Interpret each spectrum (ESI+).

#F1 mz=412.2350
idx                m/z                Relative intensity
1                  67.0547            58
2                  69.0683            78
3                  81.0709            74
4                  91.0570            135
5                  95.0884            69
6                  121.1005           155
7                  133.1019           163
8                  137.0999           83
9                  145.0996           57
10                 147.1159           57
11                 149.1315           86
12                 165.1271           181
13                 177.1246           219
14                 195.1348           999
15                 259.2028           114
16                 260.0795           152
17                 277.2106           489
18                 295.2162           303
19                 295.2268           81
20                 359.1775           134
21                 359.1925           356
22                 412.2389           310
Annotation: Low-mass fragments fit 133.1019 C10H13+, 81.0709 C6H9+, 67.0547 C5H7+. No formula scored well. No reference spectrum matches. Retention 19.7 min.

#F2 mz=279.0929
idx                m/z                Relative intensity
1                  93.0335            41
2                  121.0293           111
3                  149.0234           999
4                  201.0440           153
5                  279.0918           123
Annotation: The ion is C18H16OP+. Much of the strong signal is not assigned to this ion. Retention 19.9 min.

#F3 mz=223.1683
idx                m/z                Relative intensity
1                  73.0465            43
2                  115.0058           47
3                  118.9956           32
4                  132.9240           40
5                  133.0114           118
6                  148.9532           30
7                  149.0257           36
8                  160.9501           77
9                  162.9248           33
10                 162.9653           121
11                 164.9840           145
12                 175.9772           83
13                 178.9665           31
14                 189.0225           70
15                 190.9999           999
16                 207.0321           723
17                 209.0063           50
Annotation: Best ion formula, uncertain: C14H23O2+. The call may need more than this one scan. Much of the strong signal is not assigned to this ion. Retention 19.9 min.

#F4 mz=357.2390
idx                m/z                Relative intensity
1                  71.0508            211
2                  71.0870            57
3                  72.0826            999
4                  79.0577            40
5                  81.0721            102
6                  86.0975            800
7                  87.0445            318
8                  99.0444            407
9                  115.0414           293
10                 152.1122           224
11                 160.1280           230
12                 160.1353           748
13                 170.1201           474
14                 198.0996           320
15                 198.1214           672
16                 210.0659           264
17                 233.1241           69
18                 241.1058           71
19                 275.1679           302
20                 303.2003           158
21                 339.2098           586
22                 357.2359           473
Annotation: Low-mass fragments fit 87.0445 C4H7O2+, 86.0975 C5H12N+. Possible markers: 86.0975 (leucine or isoleucine immonium). No formula scored well. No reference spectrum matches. Retention 19.8 min.

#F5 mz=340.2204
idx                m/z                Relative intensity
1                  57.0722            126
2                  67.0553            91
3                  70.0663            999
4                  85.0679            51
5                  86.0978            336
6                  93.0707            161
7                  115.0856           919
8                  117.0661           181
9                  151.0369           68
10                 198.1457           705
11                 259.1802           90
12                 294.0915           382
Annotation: Low-mass fragments fit 115.0856 C5H11N2O+, 93.0707 C7H9+, 86.0978 C5H12N+, 70.0663 C4H8N+, 67.0553 C5H7+. Possible markers: 86.0978 (leucine or isoleucine immonium), 70.0663 (proline immonium). No formula scored well. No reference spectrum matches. Retention 19.8 min.

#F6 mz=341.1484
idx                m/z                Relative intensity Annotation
1                  65.0373            44
2                  77.0422            32
3                  91.0565            181
4                  103.0561           129
5                  128.0637           102
6                  152.0585           311
7                  155.0708           167                C8H11O3+
8                  165.0683           208
9                  165.0765           70
10                 168.0785           317
11                 170.0972           608                C12H12N+
12                 180.0894           121
13                 182.0739           244
14                 198.0918           999                C13H12NO+
15                 226.0844           82
16                 228.0855           82
17                 250.0628           114
18                 279.0983           121
19                 305.0658           126
Annotation: Best ion formula, uncertain: C19H21N2O4+. Retention 19.7 min.

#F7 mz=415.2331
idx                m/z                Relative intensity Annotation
1                  58.0666            224
2                  86.0991            73
3                  132.0839           82
4                  137.0528           151
5                  171.1502           66                 C9H19N2O+
6                  188.1250           207
7                  189.1016           168                C11H13N2O+
8                  195.0603           80
9                  199.1497           101                C15H19+
10                 214.0961           84                 C12H12N3O+
11                 223.0929           86
12                 240.1185           67
13                 256.1705           218                C17H22NO+
14                 256.1839           252
15                 263.1011           233                C13H15N2O4+
16                 281.1101           385
17                 302.1471           199
18                 312.1698           999                C18H22N3O2+
19                 333.1745           314
20                 351.1857           107
21                 369.1908           827                C20H25N4O3+ loss of C2H6O
22                 397.1854           114
Annotation: [M+H]+ of C22H30N4O4; a weak lead is Tentoxin, CC(C)CC1NC(=O)C(C)N(C)C(=O)CNC(=O)C(=Cc2ccccc2)N(C)C1=O or something close to it. Class: Carboxylic acids and derivatives. Retention 20.0 min.
Possible structures for C22H30N4O4 [M+H]+ (probability): Tentoxin, CC(C)CC1NC(=O)C(C)N(C)C(=O)CNC(=O)C(=Cc2ccccc2)N(C)C1=O (0.62); CC(C)CC1NC(=O)C(=Cc2ccccc2)N(C)C(=O)CNC(=O)C(C)N(C)C1=O (0.08); something else (0.30)

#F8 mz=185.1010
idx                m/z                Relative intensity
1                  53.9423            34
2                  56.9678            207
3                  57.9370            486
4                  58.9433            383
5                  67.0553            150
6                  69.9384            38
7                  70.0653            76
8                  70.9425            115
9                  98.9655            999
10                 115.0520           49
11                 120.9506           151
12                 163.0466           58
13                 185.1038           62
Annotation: Low-mass fragments fit 67.0553 C5H7+. No formula scored well. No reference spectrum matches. Retention 20.0 min.

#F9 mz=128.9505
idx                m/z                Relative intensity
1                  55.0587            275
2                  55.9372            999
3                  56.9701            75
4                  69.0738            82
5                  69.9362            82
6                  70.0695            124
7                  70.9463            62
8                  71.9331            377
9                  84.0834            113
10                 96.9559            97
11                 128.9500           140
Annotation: Likely inorganic or metal-containing ion. Retention 20.0 min.

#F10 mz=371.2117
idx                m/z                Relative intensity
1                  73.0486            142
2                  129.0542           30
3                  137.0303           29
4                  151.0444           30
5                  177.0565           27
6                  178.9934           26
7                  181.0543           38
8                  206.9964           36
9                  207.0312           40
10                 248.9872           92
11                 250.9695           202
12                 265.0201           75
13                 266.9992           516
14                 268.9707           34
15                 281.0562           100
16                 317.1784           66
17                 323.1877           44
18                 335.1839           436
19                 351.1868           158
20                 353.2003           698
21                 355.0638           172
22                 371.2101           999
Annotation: Likely siloxane background ion. Retention 19.8 min.

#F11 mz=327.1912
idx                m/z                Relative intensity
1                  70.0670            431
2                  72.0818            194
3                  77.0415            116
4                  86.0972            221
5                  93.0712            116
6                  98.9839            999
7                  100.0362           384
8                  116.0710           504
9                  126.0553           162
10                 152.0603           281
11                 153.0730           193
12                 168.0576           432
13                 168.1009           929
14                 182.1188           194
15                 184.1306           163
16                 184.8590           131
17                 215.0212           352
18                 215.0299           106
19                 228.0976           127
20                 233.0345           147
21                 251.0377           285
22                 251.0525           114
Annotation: Low-mass fragments fit 116.0710 C5H10NO2+, 93.0712 C7H9+, 86.0972 C5H12N+, 72.0818 C4H10N+. Possible markers: 86.0972 (leucine or isoleucine immonium). No formula scored well. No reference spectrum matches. Retention 19.8 min.

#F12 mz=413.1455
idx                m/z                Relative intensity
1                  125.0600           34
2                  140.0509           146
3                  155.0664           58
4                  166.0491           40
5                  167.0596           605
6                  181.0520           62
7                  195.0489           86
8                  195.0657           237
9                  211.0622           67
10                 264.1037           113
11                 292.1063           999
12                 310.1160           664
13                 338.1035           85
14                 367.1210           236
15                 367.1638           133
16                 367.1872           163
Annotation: Tentative formulas, best first: C20H21N4O6+ 0.12. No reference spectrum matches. Retention 19.6 min.

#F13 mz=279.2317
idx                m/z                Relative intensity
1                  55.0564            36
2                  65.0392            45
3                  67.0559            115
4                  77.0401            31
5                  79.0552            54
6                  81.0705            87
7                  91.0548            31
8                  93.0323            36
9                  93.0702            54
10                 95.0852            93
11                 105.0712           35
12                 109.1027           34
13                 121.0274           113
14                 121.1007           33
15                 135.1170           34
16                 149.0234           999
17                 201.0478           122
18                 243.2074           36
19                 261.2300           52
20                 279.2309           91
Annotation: The ion is C18H31O2+. May be an in-source fragment. Much of the strong signal is not assigned to this ion. Retention 19.8 min.

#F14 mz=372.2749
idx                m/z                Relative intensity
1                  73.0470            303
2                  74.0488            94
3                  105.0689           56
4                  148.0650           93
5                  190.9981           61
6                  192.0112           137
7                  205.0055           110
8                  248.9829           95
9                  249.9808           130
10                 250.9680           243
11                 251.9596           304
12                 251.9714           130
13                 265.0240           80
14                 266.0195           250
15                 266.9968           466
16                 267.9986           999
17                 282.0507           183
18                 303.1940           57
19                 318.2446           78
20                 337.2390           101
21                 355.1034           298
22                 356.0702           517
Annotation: Best ion formula, uncertain: C20H38NO5+. Another ion of the same compound would help confirm this. Much of the strong signal is not assigned to this ion. Retention 19.6 min.

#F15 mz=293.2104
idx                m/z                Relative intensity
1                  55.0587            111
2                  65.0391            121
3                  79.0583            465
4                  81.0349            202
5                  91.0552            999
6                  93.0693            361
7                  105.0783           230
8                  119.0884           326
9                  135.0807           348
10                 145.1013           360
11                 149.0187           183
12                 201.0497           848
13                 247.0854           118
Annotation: Best ion formula, uncertain: C18H29O3+. Retention 20.0 min.

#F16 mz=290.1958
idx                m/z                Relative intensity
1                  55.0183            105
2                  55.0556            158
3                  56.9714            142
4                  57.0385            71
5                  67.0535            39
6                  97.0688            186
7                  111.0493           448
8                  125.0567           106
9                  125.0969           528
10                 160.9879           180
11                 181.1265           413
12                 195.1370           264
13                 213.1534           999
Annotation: Best ion formula, uncertain: C14H28NO5+. This scan alone may not settle the call. Much of the strong signal is not assigned to this ion. Retention 19.7 min.

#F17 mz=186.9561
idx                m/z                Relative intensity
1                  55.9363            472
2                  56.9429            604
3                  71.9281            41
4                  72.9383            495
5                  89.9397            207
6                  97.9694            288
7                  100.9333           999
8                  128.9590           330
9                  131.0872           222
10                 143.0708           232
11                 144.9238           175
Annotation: Likely inorganic or metal-containing ion. Retention 19.9 min.

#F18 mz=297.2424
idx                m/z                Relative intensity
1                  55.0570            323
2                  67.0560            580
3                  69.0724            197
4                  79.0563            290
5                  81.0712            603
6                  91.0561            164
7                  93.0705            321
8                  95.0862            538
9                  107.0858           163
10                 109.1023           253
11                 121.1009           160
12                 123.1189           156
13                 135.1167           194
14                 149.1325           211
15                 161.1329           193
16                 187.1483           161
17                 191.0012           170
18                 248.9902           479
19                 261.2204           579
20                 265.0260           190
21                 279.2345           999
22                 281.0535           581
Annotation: The ion is C18H33O3+. Retention 19.8 min.

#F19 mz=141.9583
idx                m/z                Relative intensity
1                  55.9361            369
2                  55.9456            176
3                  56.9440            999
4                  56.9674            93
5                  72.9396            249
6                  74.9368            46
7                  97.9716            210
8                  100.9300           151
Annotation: Likely inorganic or metal-containing ion. Retention 20.0 min.

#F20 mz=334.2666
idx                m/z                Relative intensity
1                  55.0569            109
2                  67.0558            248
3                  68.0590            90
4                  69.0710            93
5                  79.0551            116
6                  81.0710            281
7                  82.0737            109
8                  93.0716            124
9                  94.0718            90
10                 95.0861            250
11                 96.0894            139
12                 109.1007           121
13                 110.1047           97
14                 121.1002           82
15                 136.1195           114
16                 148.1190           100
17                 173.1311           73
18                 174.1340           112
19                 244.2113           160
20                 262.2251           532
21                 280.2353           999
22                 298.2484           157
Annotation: Losses from the precursor: 3 H2O to 280.2353. Low-mass fragments fit 95.0861 C7H11+, 81.0710 C6H9+, 79.0551 C6H7+, 69.0710 C5H9+. No formula scored well. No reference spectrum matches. Retention 19.8 min.

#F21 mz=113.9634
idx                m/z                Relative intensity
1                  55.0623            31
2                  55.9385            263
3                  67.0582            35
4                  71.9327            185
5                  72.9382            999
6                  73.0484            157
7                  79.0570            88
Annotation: Likely inorganic or metal-containing ion. Retention 19.9 min.

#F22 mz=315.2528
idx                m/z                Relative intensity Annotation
1                  55.0574            213
2                  67.0560            513
3                  69.0711            212                C5H9+
4                  77.0386            124                C6H5+
5                  79.0535            191                C6H7+
6                  81.0705            598                C6H9+
7                  91.0561            137
8                  93.0712            394                C7H9+
9                  95.0862            501                C7H11+
10                 105.0695           133                C8H9+
11                 107.0872           183
12                 109.1000           394                C8H13+
13                 121.1000           204                C9H13+
14                 131.0872           149
15                 133.1014           194                C10H13+
16                 135.1165           260                C10H15+
17                 145.1004           131                C11H13+
18                 147.1187           189
19                 173.1307           127
20                 243.2098           213                C18H27+ loss of H8O4
21                 261.2201           556                C18H29O+ loss of 3 H2O
22                 279.2289           999
Annotation: Ion C18H35O4+, likely [M+H]+ of C18H34O4; structure open. Class: Fatty Acyls. Retention 19.8 min.

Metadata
Source given for the study: vinegar
Instrument: Agilent 5977B,  TripleTOF5600
This injection: material: commercial vinegar
Title: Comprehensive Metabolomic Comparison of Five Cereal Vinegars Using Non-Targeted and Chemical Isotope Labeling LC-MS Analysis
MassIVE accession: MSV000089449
